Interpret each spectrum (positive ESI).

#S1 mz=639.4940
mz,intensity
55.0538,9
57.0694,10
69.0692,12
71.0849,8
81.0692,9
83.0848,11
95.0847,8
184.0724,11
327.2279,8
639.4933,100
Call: By mass alone: 95.0847 C7H11+, 83.0848 C6H11+, 81.0692 C6H9+, 71.0849 C5H11+, 69.0692 C5H9+, 57.0694 C4H9+, 55.0538 C4H7+. No confident formula. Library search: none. Eluted at 771 s.

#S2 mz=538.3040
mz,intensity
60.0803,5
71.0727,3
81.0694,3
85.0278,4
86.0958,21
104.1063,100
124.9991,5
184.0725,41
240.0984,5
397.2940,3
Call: By mass alone: 104.1063 C5H14NO+, 86.0958 C5H12N+. No confident formula. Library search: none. Eluted at 782 s.

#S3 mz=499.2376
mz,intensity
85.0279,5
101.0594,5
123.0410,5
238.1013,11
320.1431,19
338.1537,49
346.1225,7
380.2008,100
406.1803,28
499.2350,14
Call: Composition C31H32FN2O3+; not identified further. Class: Pyrroles. Eluted at 758 s.
Annotated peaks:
  85.0279: C4H5O2+
  101.0594: C5H9O2+
  238.1013: C16H13FN+
  320.1431: C21H19FNO+
  338.1537: C21H21FNO2+
  346.1225: C22H17FNO2+
  406.1803: C28H23FN2+•
  499.2350: C31H32FN2O3+ precursor

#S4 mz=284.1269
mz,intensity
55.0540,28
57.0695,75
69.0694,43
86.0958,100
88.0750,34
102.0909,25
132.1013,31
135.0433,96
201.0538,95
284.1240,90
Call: Tentative composition C17H18NO3+. Eluted at 765 s.
Annotated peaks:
  55.0540: C4H7+
  57.0695: C4H9+
  69.0694: C5H9+
  86.0958: C5H12N+
  88.0750: C4H10NO+
  102.0909: C5H12NO+
  135.0433: C8H7O2+
  201.0538: C12H9O3+ (C5H9N lost)
  284.1240: C17H18NO3+ precursor

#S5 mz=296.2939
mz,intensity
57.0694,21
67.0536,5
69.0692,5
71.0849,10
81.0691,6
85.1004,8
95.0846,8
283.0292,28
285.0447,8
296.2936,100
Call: Tentative composition C19H38NO+. This spectrum alone may not be enough to confirm it. Eluted at 772 s.
Annotated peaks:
  57.0694: C4H9+
  67.0536: C5H7+
  69.0692: C5H9+
  71.0849: C5H11+
  81.0691: C6H9+
  85.1004: C6H13+
  95.0846: C7H11+
  296.2936: C19H38NO+ precursor

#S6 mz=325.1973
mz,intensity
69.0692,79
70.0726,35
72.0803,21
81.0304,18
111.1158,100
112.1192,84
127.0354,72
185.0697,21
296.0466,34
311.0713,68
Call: Likely formula C16H30O5 ([M+Na]+, ion C16H30NaO5+). Eluted at 767 s.

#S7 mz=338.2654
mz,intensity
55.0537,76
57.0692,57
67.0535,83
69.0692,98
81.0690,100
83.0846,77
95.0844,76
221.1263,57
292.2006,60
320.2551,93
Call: By mass alone: 95.0844 C7H11+, 83.0846 C6H11+, 81.0690 C6H9+, 69.0692 C5H9+, 67.0535 C5H7+, 57.0692 C4H9+, 55.0537 C4H7+. No confident formula. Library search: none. Eluted at 763 s.

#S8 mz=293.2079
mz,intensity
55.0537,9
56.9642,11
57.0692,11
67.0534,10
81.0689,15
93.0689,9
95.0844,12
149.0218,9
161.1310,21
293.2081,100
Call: By mass alone: 161.1310 C12H17+, 95.0844 C7H11+, 93.0689 C7H9+, 81.0689 C6H9+, 67.0534 C5H7+, 57.0692 C4H9+, 55.0537 C4H7+. Tentative formulas, best first: C16H30NaO3+ 0.16. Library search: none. Eluted at 764 s.

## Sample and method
Source: Homo sapiens
MS platform: Orbitrap Fusion Lumos
Preparation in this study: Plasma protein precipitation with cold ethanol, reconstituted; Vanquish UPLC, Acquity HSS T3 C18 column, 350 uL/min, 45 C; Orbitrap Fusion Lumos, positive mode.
Group: suite 1 material C
Extract: cold ethanol protein precipitation
Method: C18 HSS T3, positive mode
Material: plasma (NIST RM 8231 suite)
Title: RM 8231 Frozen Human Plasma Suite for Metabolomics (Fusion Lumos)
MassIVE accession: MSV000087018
